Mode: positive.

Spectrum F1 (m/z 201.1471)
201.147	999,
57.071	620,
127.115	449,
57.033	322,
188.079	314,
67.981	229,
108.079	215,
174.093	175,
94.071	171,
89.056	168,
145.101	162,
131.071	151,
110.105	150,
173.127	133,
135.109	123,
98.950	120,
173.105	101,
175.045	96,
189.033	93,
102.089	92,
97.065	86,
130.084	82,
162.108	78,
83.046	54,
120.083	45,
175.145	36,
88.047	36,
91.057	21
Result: Tentative composition C11H21O3+. Retention 1.8 min.

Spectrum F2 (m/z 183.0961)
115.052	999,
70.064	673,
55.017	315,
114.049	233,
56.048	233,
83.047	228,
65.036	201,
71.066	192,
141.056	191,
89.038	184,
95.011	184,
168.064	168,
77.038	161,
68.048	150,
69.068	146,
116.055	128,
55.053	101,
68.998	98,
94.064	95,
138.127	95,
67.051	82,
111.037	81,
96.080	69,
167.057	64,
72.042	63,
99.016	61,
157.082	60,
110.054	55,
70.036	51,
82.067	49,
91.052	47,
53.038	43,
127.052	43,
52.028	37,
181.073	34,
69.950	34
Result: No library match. Formula: undetermined. Low-mass fragments fit 69.068 C5H9+, 55.053 C4H7+. Retention 1.1 min.

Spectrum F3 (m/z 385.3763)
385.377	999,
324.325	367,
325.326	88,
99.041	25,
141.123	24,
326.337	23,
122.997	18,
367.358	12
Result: Tentative composition C23H49N2O2+. This scan alone may not settle the call. Retention 3.0 min.
Candidates for C23H48N2O2 [M+H]+, with the chance of each: N,N-dimethyl-3-(octadecanoylamino)propan-1-amine oxide, CCCCCCCCCCCCCCCCCC(=O)NCCC[N+](C)(C)[O-] 5%; CC(C)CCCCCCCCCCCCCCC(=O)NCCC[N+](C)(C)[O-] 4%; N-[3-(2-hydroxyethylamino)propyl]octadecanamide, CCCCCCCCCCCCCCCCCC(=O)NCCCNCCO 4%; N-[2-(2-hydroxyethylamino)ethyl]nonadecanamide, CCCCCCCCCCCCCCCCCCC(=O)NCCNCCO 3%; none of these 84%

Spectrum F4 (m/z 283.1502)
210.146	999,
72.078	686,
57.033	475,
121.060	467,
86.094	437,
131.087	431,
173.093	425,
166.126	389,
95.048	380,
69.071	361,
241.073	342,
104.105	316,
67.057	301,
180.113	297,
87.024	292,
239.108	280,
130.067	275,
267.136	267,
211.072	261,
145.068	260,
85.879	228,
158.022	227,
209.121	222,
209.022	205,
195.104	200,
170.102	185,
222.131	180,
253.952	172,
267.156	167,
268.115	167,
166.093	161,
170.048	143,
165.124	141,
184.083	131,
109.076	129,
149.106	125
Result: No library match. Formula: undetermined. Low-mass fragments fit 109.076 C6H9N2+, 69.071 C5H9+, 57.033 C3H5O+. Retention 1.5 min.

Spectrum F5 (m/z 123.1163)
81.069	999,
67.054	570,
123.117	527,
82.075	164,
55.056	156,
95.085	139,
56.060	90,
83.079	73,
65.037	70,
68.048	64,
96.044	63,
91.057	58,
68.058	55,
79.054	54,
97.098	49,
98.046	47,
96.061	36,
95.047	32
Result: Tentative composition C9H15+. This scan alone may not settle the call. Retention 1.5 min.

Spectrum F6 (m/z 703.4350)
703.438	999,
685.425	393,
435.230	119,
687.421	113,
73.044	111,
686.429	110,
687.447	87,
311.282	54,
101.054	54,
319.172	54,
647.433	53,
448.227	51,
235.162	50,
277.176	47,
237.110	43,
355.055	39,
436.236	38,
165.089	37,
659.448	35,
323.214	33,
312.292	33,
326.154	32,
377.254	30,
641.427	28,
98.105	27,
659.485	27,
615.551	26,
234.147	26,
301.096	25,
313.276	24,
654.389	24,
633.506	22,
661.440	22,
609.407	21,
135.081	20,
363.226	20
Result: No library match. Formula: undetermined. Neutral losses: H2O to 685.425. Retention 3.2 min.

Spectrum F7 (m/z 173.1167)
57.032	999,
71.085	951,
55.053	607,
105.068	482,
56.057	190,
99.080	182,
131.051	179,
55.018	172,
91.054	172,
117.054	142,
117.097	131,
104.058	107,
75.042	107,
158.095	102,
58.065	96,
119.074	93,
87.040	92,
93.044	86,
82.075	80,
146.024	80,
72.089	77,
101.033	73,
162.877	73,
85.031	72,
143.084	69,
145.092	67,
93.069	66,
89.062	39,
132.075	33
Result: Likely formula C9H16O3 ([M+H]+, ion C9H17O3+). Retention 1.4 min.

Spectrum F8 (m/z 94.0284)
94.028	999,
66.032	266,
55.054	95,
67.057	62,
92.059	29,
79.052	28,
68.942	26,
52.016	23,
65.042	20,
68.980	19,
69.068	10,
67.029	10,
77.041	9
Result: Likely formula C5H3NO ([M+H]+, ion C5H4NO+). Retention 1.6 min.
Candidates, with the chance of each: 5-aminopenta-2,4-diynal, NC#CC#CC=O as [M+H]+ 9%; Pyrrole-2-carboxylic acid, O=C(O)c1ccc[nH]1 as [M+H-H2O]+ 4%; N,N-diethynylformamide, C#CN(C#C)C=O as [M+H]+ 4%; O=c1c2cc[nH]c12 as [M+H]+ (in silico) 4%; none of these 79%

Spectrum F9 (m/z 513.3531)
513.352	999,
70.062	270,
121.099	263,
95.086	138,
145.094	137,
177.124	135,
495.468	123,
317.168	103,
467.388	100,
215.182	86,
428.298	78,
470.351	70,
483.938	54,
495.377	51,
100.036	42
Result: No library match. Formula: undetermined. Neutral losses: HNCO to 470.351. Low-mass fragments fit 95.086 C7H11+. Retention 2.8 min.

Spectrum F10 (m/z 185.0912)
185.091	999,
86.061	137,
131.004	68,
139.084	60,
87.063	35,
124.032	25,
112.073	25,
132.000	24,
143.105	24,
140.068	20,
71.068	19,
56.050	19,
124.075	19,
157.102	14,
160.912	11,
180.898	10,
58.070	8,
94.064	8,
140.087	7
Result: Likely formula C8H12N2O3 ([M+H]+, ion C8H13N2O3+). Retention 0.5 min.

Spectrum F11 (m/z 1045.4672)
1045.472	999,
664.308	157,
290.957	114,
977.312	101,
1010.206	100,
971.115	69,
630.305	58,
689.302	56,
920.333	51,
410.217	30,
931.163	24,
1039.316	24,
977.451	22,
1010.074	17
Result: Ion formula C46H77O26+; adduct and structure open. Another ion of the same compound would help confirm this. Retention 1.6 min.

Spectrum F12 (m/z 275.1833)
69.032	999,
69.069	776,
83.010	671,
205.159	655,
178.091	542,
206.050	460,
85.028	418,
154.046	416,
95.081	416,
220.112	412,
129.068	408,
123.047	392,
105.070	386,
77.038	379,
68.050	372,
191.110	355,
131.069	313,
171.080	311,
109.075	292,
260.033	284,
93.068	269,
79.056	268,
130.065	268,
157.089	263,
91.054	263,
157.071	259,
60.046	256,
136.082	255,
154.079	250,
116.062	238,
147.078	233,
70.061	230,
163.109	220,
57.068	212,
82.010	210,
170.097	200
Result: Tentative composition C14H27O5+. This scan alone may not settle the call. Much of the strong signal is not assigned to this ion. Retention 1.7 min.

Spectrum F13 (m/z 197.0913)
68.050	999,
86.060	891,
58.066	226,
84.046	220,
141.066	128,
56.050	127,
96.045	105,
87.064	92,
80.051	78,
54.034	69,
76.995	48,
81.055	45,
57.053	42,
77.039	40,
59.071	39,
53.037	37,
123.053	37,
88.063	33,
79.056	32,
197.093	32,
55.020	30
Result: Likely formula C9H12N2O3 ([M+H]+, ion C9H13N2O3+). Retention 0.4 min.
Candidates for C9H12N2O3 [M+H]+, with the chance of each: C=CCN1C(=O)N2CCCC2(O)C1=O 4%; C=CCN1C(=O)C2CC(O)CN2C1=O (in silico) 3%; C=CC1NC(=O)C2CC(O)CN2C1=O (in silico) 3%; O=C1C2CC(O)CN2C(=O)N1C1CC1 (in silico) 3%; none of these 87%

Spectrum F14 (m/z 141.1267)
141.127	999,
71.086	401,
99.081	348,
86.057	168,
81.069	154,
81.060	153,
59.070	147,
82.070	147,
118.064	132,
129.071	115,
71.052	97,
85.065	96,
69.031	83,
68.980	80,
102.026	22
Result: Likely formula C9H16O ([M+H]+, ion C9H17O+). Retention 1.6 min.

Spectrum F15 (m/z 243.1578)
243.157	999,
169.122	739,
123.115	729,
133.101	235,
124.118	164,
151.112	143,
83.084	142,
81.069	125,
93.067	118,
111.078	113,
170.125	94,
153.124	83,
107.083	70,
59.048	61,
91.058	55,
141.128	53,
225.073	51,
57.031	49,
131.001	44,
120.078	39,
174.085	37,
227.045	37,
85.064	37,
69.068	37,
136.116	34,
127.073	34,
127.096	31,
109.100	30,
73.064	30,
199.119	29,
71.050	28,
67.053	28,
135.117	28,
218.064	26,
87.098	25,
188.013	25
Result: Tentative composition C13H23O4+. Retention 1.4 min.

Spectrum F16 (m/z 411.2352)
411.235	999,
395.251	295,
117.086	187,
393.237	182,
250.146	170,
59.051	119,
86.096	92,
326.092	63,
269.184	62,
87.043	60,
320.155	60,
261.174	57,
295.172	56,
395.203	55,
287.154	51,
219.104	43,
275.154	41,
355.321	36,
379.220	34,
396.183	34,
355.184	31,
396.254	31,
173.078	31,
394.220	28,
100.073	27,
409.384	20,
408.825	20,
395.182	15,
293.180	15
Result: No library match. Formula: undetermined. Low-mass fragments fit 87.043 C4H7O2+, 86.096 C5H12N+. Commonly read as 86.096 (leucine or isoleucine immonium), though other structures fit. Retention 1.8 min.

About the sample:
Organism: Antarctic bacteria
Instrument: Agilent QTOF
Data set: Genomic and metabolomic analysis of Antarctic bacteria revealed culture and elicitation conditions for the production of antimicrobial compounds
